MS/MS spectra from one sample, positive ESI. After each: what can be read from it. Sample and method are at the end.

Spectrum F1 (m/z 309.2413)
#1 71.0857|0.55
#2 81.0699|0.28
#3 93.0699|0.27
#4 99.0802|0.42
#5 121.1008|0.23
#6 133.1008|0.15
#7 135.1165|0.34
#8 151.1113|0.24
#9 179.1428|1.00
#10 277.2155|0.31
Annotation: A weak lead: FA 18:3;O methyl ester, C19H32O3, [M+H]+. Estimated probability 0.63. tR 7.5 min.
Peaks:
  71.0857 C5H11+
  81.0699 C6H9+
  93.0699 C7H9+
  99.0802 C6H11O+
  121.1008 C9H13+
  133.1008 C10H13+
  135.1165 C10H15+
  151.1113 C10H15O+
  179.1428 C12H19O+
  277.2155 C18H29O2+

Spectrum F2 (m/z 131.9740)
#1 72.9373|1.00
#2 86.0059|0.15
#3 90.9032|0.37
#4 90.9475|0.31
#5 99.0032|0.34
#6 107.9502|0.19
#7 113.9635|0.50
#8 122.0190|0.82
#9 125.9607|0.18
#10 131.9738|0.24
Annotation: Likely inorganic or metal-containing ion. Estimated probability 0.80. tR 4.0 min.

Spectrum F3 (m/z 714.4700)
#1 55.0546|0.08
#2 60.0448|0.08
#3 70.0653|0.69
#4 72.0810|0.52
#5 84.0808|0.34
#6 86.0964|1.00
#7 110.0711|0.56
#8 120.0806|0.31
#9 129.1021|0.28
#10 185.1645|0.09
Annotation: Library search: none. No confident formula. Low-mass fragments fit 129.1021 C6H13N2O+, 120.0806 C8H10N+, 110.0711 C5H8N3+, 86.0964 C5H12N+, 84.0808 C5H10N+, 72.0810 C4H10N+, 70.0653 C4H8N+, 60.0448 C2H6NO+, 55.0546 C4H7+. tR 4.6 min.

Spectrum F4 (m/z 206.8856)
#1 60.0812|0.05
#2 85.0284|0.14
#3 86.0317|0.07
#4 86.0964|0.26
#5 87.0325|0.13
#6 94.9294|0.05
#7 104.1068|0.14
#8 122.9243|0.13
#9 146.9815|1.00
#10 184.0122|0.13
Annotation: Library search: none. No confident formula. tR 0.2 min.

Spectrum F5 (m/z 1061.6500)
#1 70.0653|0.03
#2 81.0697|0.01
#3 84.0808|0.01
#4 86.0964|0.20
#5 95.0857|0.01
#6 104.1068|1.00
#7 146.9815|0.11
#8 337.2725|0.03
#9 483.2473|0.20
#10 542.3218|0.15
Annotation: Ion formula probably C52H100N2NaO14P2+. Estimated probability 0.62. tR 6.0 min.
Peaks:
  86.0964 C5H12N+
  104.1068 C5H14NO+
  146.9815 C2H5NaO4P+

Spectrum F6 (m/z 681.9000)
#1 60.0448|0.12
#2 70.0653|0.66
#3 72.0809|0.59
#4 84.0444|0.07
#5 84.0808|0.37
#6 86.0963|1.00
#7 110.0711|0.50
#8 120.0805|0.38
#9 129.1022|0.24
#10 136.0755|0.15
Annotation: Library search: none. No confident formula. Low-mass fragments fit 136.0755 C8H10NO+, 129.1022 C6H13N2O+, 120.0805 C8H10N+, 110.0711 C5H8N3+, 86.0963 C5H12N+, 84.0808 C5H10N+, 84.0444 C4H6NO+, 72.0809 C4H10N+, 70.0653 C4H8N+, 60.0448 C2H6NO+. tR 5.1 min.

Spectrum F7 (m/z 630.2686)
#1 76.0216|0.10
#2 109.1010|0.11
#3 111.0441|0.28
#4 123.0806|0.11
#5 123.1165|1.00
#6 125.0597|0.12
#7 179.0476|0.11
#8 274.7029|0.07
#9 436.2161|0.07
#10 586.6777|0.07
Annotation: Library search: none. No confident formula. Low-mass fragments fit 125.0597 C7H9O2+, 123.1165 C9H15+, 123.0806 C8H11O+, 111.0441 C6H7O2+, 109.1010 C8H13+. tR 4.0 min.

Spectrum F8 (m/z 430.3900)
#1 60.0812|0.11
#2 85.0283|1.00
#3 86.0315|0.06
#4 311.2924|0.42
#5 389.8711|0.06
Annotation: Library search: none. No confident formula. Low-mass fragments fit 85.0283 C4H5O2+, 60.0812 C3H10N+. tR 7.5 min.

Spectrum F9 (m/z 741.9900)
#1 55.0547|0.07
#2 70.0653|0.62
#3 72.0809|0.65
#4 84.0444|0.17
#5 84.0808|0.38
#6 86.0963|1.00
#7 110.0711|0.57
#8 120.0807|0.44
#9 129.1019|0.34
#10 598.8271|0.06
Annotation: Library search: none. No confident formula. Low-mass fragments fit 129.1019 C6H13N2O+, 120.0807 C8H10N+, 110.0711 C5H8N3+, 86.0963 C5H12N+, 84.0808 C5H10N+, 84.0444 C4H6NO+, 72.0809 C4H10N+, 70.0653 C4H8N+. tR 5.0 min.

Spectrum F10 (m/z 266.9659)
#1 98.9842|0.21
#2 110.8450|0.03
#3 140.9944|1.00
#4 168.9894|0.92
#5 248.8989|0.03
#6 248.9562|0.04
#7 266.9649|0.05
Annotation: Likely 2,3-Bisphosphoglyceric acid, O=C(O)C(COP(=O)(O)O)OP(=O)(O)O (C3H8O10P2, [M+H]+). Likely class: Organic phosphonic acids and derivatives. Estimated probability 0.77. tR 1.0 min.
Chance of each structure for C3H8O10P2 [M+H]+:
  0.77 2,3-Bisphosphoglyceric acid, O=C(O)C(COP(=O)(O)O)OP(=O)(O)O
  0.09 1,3-Bisphosphoglyceric acid, O=C(OP(=O)(O)O)C(O)COP(=O)(O)O
  0.03 (1,2-dihydroxy-3-oxo-3-phosphonooxypropyl)phosphonic acid, O=C(OP(=O)(O)O)C(O)C(O)P(=O)(O)O
  0.11 other
Peaks:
  98.9842 H4O4P+
  140.9944 C2H6O5P+
  168.9894 C3H6O6P+
  248.9562 C3H7O9P2+
  266.9649 precursor

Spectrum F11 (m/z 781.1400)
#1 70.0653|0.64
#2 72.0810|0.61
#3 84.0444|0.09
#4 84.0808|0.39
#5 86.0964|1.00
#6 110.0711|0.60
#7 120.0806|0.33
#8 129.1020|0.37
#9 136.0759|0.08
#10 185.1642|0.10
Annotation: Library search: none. No confident formula. Low-mass fragments fit 136.0759 C8H10NO+, 129.1020 C6H13N2O+, 120.0806 C8H10N+, 110.0711 C5H8N3+, 86.0964 C5H12N+, 84.0808 C5H10N+, 84.0444 C4H6NO+, 72.0810 C4H10N+, 70.0653 C4H8N+. tR 4.6 min.

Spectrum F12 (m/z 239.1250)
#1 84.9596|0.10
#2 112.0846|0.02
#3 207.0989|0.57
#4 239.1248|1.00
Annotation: Ion formula probably C11H20NaO4+. A better scan would help confirm this. Estimated probability 0.88. tR 3.3 min.
Peaks:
  207.0989 C10H16NaO3+
  239.1248 precursor

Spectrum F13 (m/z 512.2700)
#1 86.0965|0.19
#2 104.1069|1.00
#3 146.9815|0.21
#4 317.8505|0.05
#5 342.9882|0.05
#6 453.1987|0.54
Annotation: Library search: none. No confident formula. Low-mass fragments fit 104.1069 C5H14NO+, 86.0965 C5H12N+. tR 5.3 min.

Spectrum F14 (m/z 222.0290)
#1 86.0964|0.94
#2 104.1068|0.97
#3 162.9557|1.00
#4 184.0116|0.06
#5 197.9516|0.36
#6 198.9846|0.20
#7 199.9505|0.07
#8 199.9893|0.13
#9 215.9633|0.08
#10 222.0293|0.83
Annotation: Tentatively Phosphocholine, C[N+](C)(C)CCOP(=O)([O-])O (C5H14NO4P, [M+K]+). Estimated probability 0.63. tR 0.3 min.
Chance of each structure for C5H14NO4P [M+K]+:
  0.63 Phosphocholine, C[N+](C)(C)CCOP(=O)([O-])O
  0.37 other
Peaks:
  86.0964 C5H12N+
  104.1068 C5H14NO+
  162.9557 C2H5KO4P+
  222.0293 precursor

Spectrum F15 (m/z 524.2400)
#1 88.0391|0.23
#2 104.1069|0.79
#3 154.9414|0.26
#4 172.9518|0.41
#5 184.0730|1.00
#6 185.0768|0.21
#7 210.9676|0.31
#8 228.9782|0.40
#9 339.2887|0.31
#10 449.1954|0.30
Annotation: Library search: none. No confident formula. Low-mass fragments fit 104.1069 C5H14NO+, 88.0391 C3H6NO2+. tR 6.5 min.

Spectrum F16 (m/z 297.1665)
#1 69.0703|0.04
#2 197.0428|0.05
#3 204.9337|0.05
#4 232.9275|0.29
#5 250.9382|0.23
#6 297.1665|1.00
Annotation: Likely inorganic or metal-containing ion. A better scan would help confirm this. Estimated probability 0.78. tR 3.7 min.

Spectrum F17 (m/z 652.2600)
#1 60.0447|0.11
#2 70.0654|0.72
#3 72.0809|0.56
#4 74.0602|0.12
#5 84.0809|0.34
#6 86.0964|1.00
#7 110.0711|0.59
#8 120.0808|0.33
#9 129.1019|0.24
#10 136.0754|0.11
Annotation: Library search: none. No confident formula. Low-mass fragments fit 136.0754 C8H10NO+, 129.1019 C6H13N2O+, 120.0808 C8H10N+, 110.0711 C5H8N3+, 86.0964 C5H12N+, 84.0809 C5H10N+, 74.0602 C3H8NO+, 72.0809 C4H10N+, 70.0654 C4H8N+, 60.0447 C2H6NO+. tR 4.7 min.

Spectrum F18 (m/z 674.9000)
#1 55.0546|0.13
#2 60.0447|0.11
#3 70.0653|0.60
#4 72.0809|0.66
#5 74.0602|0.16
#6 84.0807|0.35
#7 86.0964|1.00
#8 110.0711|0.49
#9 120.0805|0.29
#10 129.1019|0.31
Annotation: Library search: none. No confident formula. Low-mass fragments fit 129.1019 C6H13N2O+, 120.0805 C8H10N+, 110.0711 C5H8N3+, 86.0964 C5H12N+, 84.0807 C5H10N+, 74.0602 C3H8NO+, 72.0809 C4H10N+, 70.0653 C4H8N+, 60.0447 C2H6NO+, 55.0546 C4H7+. tR 4.5 min.

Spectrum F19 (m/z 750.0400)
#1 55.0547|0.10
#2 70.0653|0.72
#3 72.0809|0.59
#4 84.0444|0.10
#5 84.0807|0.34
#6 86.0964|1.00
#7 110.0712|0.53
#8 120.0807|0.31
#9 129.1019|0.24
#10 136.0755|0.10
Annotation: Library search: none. No confident formula. Low-mass fragments fit 136.0755 C8H10NO+, 129.1019 C6H13N2O+, 120.0807 C8H10N+, 110.0712 C5H8N3+, 86.0964 C5H12N+, 84.0807 C5H10N+, 84.0444 C4H6NO+, 72.0809 C4H10N+, 70.0653 C4H8N+, 55.0547 C4H7+. tR 4.7 min.

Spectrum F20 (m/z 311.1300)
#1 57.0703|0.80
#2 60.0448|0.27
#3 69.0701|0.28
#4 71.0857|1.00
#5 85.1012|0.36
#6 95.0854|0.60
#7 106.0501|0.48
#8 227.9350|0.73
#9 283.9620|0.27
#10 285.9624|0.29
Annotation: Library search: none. No confident formula. Low-mass fragments fit 106.0501 C3H8NO3+, 95.0854 C7H11+, 85.1012 C6H13+, 71.0857 C5H11+, 69.0701 C5H9+, 60.0448 C2H6NO+, 57.0703 C4H9+. tR 6.8 min.

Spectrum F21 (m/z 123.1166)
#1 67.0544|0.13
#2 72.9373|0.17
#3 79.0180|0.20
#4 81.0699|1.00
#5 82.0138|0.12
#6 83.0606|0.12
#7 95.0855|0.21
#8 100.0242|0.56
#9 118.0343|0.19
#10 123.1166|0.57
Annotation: The ion is C9H15+. Possibly formed in the source. tR 3.9 min.

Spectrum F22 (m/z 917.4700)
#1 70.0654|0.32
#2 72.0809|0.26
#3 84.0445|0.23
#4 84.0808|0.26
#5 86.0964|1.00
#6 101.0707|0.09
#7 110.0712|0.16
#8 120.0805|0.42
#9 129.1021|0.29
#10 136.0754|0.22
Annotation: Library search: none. No confident formula. Low-mass fragments fit 136.0754 C8H10NO+, 129.1021 C6H13N2O+, 120.0805 C8H10N+, 110.0712 C5H8N3+, 101.0707 C4H9N2O+, 86.0964 C5H12N+, 84.0808 C5H10N+, 84.0445 C4H6NO+, 72.0809 C4H10N+, 70.0654 C4H8N+. tR 5.2 min.

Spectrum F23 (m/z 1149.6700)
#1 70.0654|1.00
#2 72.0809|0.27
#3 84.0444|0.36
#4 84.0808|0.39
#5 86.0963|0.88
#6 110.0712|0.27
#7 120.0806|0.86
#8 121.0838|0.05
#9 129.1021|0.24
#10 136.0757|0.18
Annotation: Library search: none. No confident formula. Low-mass fragments fit 136.0757 C8H10NO+, 129.1021 C6H13N2O+, 120.0806 C8H10N+, 110.0712 C5H8N3+, 86.0963 C5H12N+, 84.0808 C5H10N+, 84.0444 C4H6NO+, 72.0809 C4H10N+, 70.0654 C4H8N+. tR 4.6 min.

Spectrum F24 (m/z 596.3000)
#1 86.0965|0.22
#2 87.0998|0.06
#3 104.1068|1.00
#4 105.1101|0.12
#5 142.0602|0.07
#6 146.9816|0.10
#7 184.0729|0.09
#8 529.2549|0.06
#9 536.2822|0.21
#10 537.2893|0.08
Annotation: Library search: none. No confident formula. Low-mass fragments fit 104.1068 C5H14NO+, 86.0965 C5H12N+. tR 6.5 min.

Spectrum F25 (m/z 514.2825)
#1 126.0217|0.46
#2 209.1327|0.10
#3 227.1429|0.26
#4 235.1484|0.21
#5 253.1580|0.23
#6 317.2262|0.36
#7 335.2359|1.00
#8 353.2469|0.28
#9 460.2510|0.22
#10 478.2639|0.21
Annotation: Tentatively 7-oxo-taurodeoxycholate, CC(CCC(=O)NCCS(=O)(=O)O)C1CCC2C3C(=O)CC4CC(O)CCC4(C)C3CC(O)C12C (C26H43NO7S, [M+H]+). Estimated probability 0.52. tR 3.8 min.
Chance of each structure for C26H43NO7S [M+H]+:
  0.52 7-oxo-taurodeoxycholate, CC(CCC(=O)NCCS(=O)(=O)O)C1CCC2C3C(=O)CC4CC(O)CCC4(C)C3CC(O)C12C
  0.48 other
Peaks:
  126.0217 C2H8NO3S+
  209.1327 C16H17+
  227.1429 C16H19O+
  235.1484 C18H19+
  253.1580 C18H21O+
  317.2262 C24H29+
  335.2359 C24H31O+
  353.2469 C24H33O2+
  460.2510 C26H38NO4S+

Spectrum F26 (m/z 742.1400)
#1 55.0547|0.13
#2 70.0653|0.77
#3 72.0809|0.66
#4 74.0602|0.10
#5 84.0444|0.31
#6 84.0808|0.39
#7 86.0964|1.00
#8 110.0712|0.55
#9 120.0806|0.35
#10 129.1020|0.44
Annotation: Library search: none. No confident formula. Low-mass fragments fit 129.1020 C6H13N2O+, 120.0806 C8H10N+, 110.0712 C5H8N3+, 86.0964 C5H12N+, 84.0808 C5H10N+, 84.0444 C4H6NO+, 74.0602 C3H8NO+, 72.0809 C4H10N+, 70.0653 C4H8N+, 55.0547 C4H7+. tR 4.6 min.

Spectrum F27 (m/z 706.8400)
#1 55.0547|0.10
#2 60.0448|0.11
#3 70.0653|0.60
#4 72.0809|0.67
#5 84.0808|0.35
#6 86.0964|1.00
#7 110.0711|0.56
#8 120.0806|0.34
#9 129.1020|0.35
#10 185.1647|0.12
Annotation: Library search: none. No confident formula. Low-mass fragments fit 129.1020 C6H13N2O+, 120.0806 C8H10N+, 110.0711 C5H8N3+, 86.0964 C5H12N+, 84.0808 C5H10N+, 72.0809 C4H10N+, 70.0653 C4H8N+, 60.0448 C2H6NO+, 55.0547 C4H7+. tR 4.6 min.

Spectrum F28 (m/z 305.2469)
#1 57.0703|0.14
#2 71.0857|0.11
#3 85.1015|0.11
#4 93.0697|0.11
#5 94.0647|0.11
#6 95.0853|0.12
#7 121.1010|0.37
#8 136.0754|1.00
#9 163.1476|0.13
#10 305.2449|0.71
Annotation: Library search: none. No confident formula. Low-mass fragments fit 163.1476 C12H19+, 121.1010 C9H13+, 95.0853 C7H11+, 94.0647 C6H8N+, 93.0697 C7H9+, 85.1015 C6H13+, 71.0857 C5H11+, 57.0703 C4H9+. tR 7.7 min.

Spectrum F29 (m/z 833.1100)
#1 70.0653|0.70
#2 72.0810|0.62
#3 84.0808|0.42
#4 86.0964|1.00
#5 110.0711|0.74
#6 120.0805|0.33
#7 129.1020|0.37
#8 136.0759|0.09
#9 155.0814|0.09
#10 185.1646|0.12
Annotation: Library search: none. No confident formula. Low-mass fragments fit 155.0814 C7H11N2O2+, 136.0759 C8H10NO+, 129.1020 C6H13N2O+, 120.0805 C8H10N+, 110.0711 C5H8N3+, 86.0964 C5H12N+, 84.0808 C5H10N+, 72.0810 C4H10N+, 70.0653 C4H8N+. tR 4.6 min.

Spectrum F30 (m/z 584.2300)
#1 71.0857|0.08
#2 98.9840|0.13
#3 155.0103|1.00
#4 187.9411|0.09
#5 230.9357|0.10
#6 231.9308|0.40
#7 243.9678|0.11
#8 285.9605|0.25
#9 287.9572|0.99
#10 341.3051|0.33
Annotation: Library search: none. No confident formula. Low-mass fragments fit 71.0857 C5H11+. tR 6.8 min.

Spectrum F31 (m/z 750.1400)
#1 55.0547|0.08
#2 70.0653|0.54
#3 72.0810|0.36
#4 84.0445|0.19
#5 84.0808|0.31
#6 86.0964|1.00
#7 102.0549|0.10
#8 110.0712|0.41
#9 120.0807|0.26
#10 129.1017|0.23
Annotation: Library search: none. No confident formula. Low-mass fragments fit 129.1017 C6H13N2O+, 120.0807 C8H10N+, 110.0712 C5H8N3+, 102.0549 C4H8NO2+, 86.0964 C5H12N+, 84.0808 C5H10N+, 84.0445 C4H6NO+, 72.0810 C4H10N+, 70.0653 C4H8N+. tR 5.3 min.

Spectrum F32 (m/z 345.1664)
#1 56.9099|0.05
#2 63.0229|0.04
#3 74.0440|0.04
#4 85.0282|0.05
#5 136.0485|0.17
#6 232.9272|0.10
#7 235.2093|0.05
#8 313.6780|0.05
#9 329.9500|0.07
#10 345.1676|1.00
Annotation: The ion is C18H26NaO5+. A better scan would help confirm this. tR 5.5 min.

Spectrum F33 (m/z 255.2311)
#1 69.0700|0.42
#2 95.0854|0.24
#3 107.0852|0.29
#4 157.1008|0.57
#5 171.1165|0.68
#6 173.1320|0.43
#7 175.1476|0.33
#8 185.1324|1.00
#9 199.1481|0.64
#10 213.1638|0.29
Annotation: The ion is C16H31O2+. Much of the strong signal is not assigned to this ion. tR 7.7 min.

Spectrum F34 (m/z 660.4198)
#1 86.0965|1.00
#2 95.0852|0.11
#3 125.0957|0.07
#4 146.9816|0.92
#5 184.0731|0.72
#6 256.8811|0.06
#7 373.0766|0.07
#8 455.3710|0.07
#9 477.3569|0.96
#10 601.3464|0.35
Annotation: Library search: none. Formula candidates: C32H64NNaO9P+ (score 0.64, explains 78%). The first would be C32H64NO9P as [M+Na]+. Under C32H64NNaO9P+: assigned ions: 601.3464 C29H55NaO9P+, 477.3569 C29H49O5+, 146.9816 C2H5NaO4P+, 125.0957 C8H13O+, 95.0852 C7H11+, 86.0965 C5H12N+. Precursor loses C3H9N to 601.3464. tR 6.8 min.

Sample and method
Source: Mus musculus
Mass spectrometer: Q Exactive
Preparation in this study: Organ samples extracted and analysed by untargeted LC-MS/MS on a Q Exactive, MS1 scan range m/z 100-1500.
Material: lung
Sex: female
Dataset: ABX 3D Mouse Plates 22-28
Tags: 3DMouse
